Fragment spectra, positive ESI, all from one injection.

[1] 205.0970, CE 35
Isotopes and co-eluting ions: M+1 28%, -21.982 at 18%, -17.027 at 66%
188.071|999 C11H10NO2+ (NH3 lost),146.060|733 C9H8NO+ (C2H5NO lost),196.973|426,178.962|119,144.081|107 C10H10N+ (CH3NO2 lost),118.065|107 C8H8N+ (piece *c1c[nH]c2ccccc12),149.023|79,132.081|69 C9H10N+ (piece *Cc1c[nH]c2ccccc12),159.092|62 C10H11N2+ tryptophan immonium,130.060|59,130.053|58,85.029|57 C4H5O2+ (C7H8N2 lost),105.872|54,125.991|50,113.855|48,94.096|48,205.096|46 C11H13N2O2+ precursor,115.953|43
Interpretation: Likely Tryptophan, NC(Cc1c[nH]c2ccccc12)C(=O)O (C11H12N2O2, [M+H]+). Class: Indoles and derivatives. (p = 0.80). Observed at 8.4 min.
Possible structures for C11H12N2O2 [M+H]+ (probability): 0.80 Tryptophan, NC(Cc1c[nH]c2ccccc12)C(=O)O | 0.20 other

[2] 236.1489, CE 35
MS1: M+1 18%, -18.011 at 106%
236.149|999 C10H22NO5+ precursor,58.066|57 C3H8N+ (C7H14O5 lost),212.897|42,189.881|42,75.045|42 C3H7O2+ (C7H15NO3 lost),87.045|38 C4H7O2+ (C6H15NO3 lost),60.081|37 C3H10N+ (C7H12O5 lost),59.074|34,57.034|31 C3H5O+ (C7H17NO4 lost),131.070|18 C6H11O3+ (C4H11NO2 lost),85.029|9 C4H5O2+ (C6H17NO3 lost),172.081|9,222.221|7,218.092|7,98.861|7,213.110|7
Interpretation: Ion formula probably C10H22NO5+. (p = 0.58). Observed at 8.4 min.

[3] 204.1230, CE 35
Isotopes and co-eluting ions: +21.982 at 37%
204.123|999 C9H18NO4+ precursor,85.029|933 C4H5O2+ (C5H13NO2 lost),60.082|283 C3H10N+ (C6H8O4 lost),138.055|210 C7H8NO2+ (C2H10O2 lost),145.050|208 C6H9O4+ (C3H9N lost),126.055|177 C6H8NO2+ (C3H10O2 lost),144.066|137 C6H10NO3+ (C3H8O lost),199.021|75,117.055|73 C5H9O3+ (C4H9NO lost),84.045|71 C4H6NO+ (C5H12O3 lost),168.066|68,136.950|58,189.001|58,146.075|53,186.112|51 C9H16NO3+ (H2O lost),72.888|48,76.042|48,72.912|40
Interpretation: [M]+ of C9H18NO4; a weak lead is Acetylcarnitine, CC(=O)OC(CC(=O)O)C[N+](C)(C)C or something close to it. (p = 0.56). Observed at 8.4 min.
Possible structures for C9H18NO4 [M+H]+ (probability): 0.30 Acetylcarnitine, CC(=O)OC(CC(=O)O)C[N+](C)(C)C | 0.70 other

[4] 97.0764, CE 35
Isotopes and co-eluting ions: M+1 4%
97.076|999 C5H9N2+ precursor,70.066|40 C4H8N+ (HCN lost),56.966|31,56.050|23 C3H6N+ (C2H3N lost),93.104|6,79.068|5
Interpretation: Ion formula probably C5H9N2+. (p = 0.52). Observed at 8.5 min.

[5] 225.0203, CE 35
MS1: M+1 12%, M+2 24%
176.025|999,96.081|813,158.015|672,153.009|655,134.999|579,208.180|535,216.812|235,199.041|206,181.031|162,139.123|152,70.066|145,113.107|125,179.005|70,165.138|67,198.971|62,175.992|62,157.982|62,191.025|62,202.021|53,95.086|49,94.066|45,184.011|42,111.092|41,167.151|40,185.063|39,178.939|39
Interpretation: Neutral losses: CO2 to 181.031. No confident formula. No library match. Observed at 8.4 min.

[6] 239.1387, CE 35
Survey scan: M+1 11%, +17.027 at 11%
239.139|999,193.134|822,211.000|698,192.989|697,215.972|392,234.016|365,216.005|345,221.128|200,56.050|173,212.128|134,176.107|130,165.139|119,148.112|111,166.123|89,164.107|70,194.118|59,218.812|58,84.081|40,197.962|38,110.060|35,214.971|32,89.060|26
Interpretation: Ion formula probably C12H19N2O3+. Observed at 8.5 min.

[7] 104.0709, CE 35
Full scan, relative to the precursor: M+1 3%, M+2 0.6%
86.061|999 C4H8NO+ (H2O lost),104.071|979 C4H10NO2+ precursor,57.034|346 C3H5O+ (CH5NO lost),58.066|253 C3H8N+ (CH2O2 lost),62.930|125,86.876|50,72.045|47 C3H6NO+ (CH4O lost),61.011|42
Interpretation: Likely 3-aminoisobutanoic acid, CC(CN)C(=O)O (C4H9NO2, [M+H]+). (p = 0.79). Observed at 8.4 min.
Possible structures for C4H9NO2 [M+H]+ (probability): 0.79 3-aminoisobutanoic acid, CC(CN)C(=O)O | 0.21 other

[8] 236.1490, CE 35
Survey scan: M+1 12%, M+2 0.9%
236.149|999 C10H22NO5+ precursor,58.066|63 C3H8N+ (C7H14O5 lost),87.045|39 C4H7O2+ (C6H15NO3 lost),60.082|34 C3H10N+ protonated trimethylamine,59.074|29,57.034|28 C3H5O+ (C7H17NO4 lost),75.045|26 C3H7O2+ (C7H15NO3 lost),131.070|16 C6H11O3+ (C4H11NO2 lost),85.029|12 C4H5O2+ (C6H17NO3 lost),105.055|8 C4H9O3+ (piece *COCC(O)CO),144.102|7 C7H14NO2+ (piece *CCC(C(=O)[O-])[N+](C)(C)C),73.029|7 C3H5O2+ (C7H17NO3 lost),212.897|7,189.881|6
Interpretation: Likely C[N+](C)(C)C(CCOCC(O)CO)C(=O)[O-] (C10H21NO5, [M+H]+). Class: Carboxylic acids and derivatives. (p = 0.76). Observed at 8.6 min.
Possible structures for C10H21NO5 [M+H]+ (probability): 0.76 C[N+](C)(C)C(CCOCC(O)CO)C(=O)[O-] | 0.24 other

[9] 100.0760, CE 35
100.076|999 C5H10NO+ precursor,72.045|102 C3H6NO+ (C2H4 lost),83.086|33,69.034|28 C4H5O+ (CH5N lost),82.066|28 C5H8N+ (H2O lost),72.081|22 C4H10N+ (CO lost),83.050|22 C5H7O+ (NH3 lost),57.071|19 C4H9+ (HNCO lost),58.066|17 C3H8N+ (C2H2O lost),55.055|15 C4H7+ (CH3NO lost),58.030|11 C2H4NO+ (C3H6 lost),56.050|8 C3H6N+ (C2H4O lost),84.927|7,78.896|7,53.916|6
Interpretation: C5H10NO+; most likely C5H9NO as [M+H]+. No structure assigned. (p = 0.87). Observed at 8.5 min.
Possible structures for C5H9NO [M+H]+ (probability): 0.08 Butyl isocyanate, CCCCN=C=O | 0.07 4-ethylazetidin-2-one, CCC1CC(=O)N1 | 0.85 other

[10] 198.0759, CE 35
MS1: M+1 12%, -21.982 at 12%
124.039|999 C6H6NO2+ (C3H6O2 lost),198.076|559 C9H12NO4+ precursor,96.045|111 C5H6NO+ (C4H6O3 lost),151.977|51,75.045|39
Interpretation: C9H12NO4+; most likely C9H11NO4 as [M+H]+. No structure assigned. (p = 0.71). Observed at 8.5 min.
Possible structures for C9H11NO4 [M+H]+ (probability): 0.40 2,3-dihydroxypropyl pyridine-2-carboxylate, O=C(OCC(O)CO)c1ccccn1 | 0.60 other

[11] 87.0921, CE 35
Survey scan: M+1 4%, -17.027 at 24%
70.066|999 C4H8N+ (NH3 lost),87.092|218 C4H11N2+ precursor,53.039|32,58.066|30
Interpretation: C4H11N2+; most likely C4H10N2 as [M+H]+. No structure assigned. (p = 0.85). Observed at 8.5 min.
Possible structures for C4H10N2 [M+H]+ (probability): 0.11 2-methylprop-1-ene-1,1-diamine, CC(C)=C(N)N | 0.04 1-imino-2-methylpropan-2-amine, CC(C)(N)C=N | 0.04 but-3-ene-1,1-diamine, C=CCC(N)N | 0.04 2-(methylideneamino)propan-2-amine, C=NC(C)(C)N | 0.03 pyrrolidin-3-amine, NC1CCNC1 | 0.74 other

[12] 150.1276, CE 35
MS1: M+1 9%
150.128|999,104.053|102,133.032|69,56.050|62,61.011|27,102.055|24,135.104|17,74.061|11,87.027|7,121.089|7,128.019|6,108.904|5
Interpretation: Ion formula probably C10H16N+. Observed at 8.4 min.

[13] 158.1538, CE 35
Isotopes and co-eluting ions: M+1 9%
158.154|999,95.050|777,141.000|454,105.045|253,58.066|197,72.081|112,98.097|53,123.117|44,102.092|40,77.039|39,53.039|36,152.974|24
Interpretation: Ion formula probably C9H20NO+. The call may need more than this one scan. Some main peaks are unassigned, so the spectrum may be mixed. Observed at 8.5 min.

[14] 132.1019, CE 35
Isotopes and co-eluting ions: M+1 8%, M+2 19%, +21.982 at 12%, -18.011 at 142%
86.097|999 C5H12N+ (CH2O2 lost),132.102|440 C6H14NO2+ precursor,87.045|266 C4H7O2+ (C2H7N lost),114.092|147 C6H12NO+ (H2O lost),75.045|132 C3H7O2+ (C3H7N lost),72.081|132 C4H10N+ (C2H4O2 lost),69.034|84 C4H5O+ (C2H9NO lost),64.010|67,88.076|67 C4H10NO+ (C2H4O lost),69.070|66 C5H9+ (CH5NO2 lost),129.924|65,63.996|64,83.050|63 C5H7O+ (CH7NO lost)
Interpretation: C6H14NO2+; most likely C6H13NO2 as [M+H]+. No structure assigned. (p = 0.85). Observed at 8.5 min.

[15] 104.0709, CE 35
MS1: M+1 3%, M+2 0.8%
58.066|999 C3H8N+ (CH2O2 lost),104.071|721 C4H10NO2+ precursor,86.061|506 C4H8NO+ (H2O lost),57.034|103 C3H5O+ (CH5NO lost),62.930|57
Interpretation: [M+H]+ of C4H9NO2; a weak lead is 3-aminoisobutanoic acid, CC(CN)C(=O)O or something close to it. (p = 0.58). Observed at 8.6 min.
Possible structures for C4H9NO2 [M+H]+ (probability): 0.35 3-aminoisobutanoic acid, CC(CN)C(=O)O | 0.65 other

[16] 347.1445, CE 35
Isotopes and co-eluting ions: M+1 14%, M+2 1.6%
347.144|999 C14H23N2O8+ precursor,288.131|99,269.113|76,244.105|43 C10H16N2O5+•,314.110|41,229.118|41 C10H17N2O4+ (C4H6O4 lost),257.113|36 C11H17N2O5+ (C3H6O3 lost),184.084|36 C8H12N2O3+•,228.110|35 C10H16N2O4+•,255.097|35 C11H15N2O5+ (C3H8O3 lost),317.134|23,270.120|22,197.092|18 C9H13N2O3+ (C5H10O5 lost),213.087|18 C9H13N2O4+ (C5H10O4 lost),279.097|16,245.089|15 C10H15NO6+•,332.121|14,296.100|12,152.071|11 C8H10NO2+ (C6H13NO6 lost),185.092|10 C8H13N2O3+ (C6H10O5 lost),268.105|10 C12H16N2O5+•,209.092|9 C10H13N2O3+ (C4H10O5 lost),239.102|8,258.120|7,210.099|7,168.065|7 C8H10NO3+ (C6H13NO5 lost),198.100|7,301.102|7,180.065|6 C9H10NO3+ (C5H13NO5 lost),212.079|6,254.089|6,219.821|6,179.082|6 C9H11N2O2+ (C5H12O6 lost),227.102|6,114.055|6 C5H8NO2+,211.108|6 C10H15N2O3+ (C4H8O5 lost)
Interpretation: C14H23N2O8+; most likely C14H22N2O8 as [M+H]+. No structure assigned. Class: Carboxylic acids and derivatives. (p = 0.99). Observed at 8.6 min.
Possible structures for C14H22N2O8 [M+H]+ (probability): 0.12 Porphyra-334, COC1=C(NC(C(=O)O)C(C)O)CC(O)(CO)CC1=NCC(=O)O | 0.88 other

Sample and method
MS platform: Q Exactive
Preparation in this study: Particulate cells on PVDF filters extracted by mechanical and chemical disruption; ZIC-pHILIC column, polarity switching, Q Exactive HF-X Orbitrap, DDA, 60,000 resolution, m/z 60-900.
This injection: method: HILIC positive mode DDA; run type: pooled QC; material: Marine particulate matter; chromatography: HILIC; SeQuant ZIC- pHILIC (150 x 2.1mm,5um)
Project: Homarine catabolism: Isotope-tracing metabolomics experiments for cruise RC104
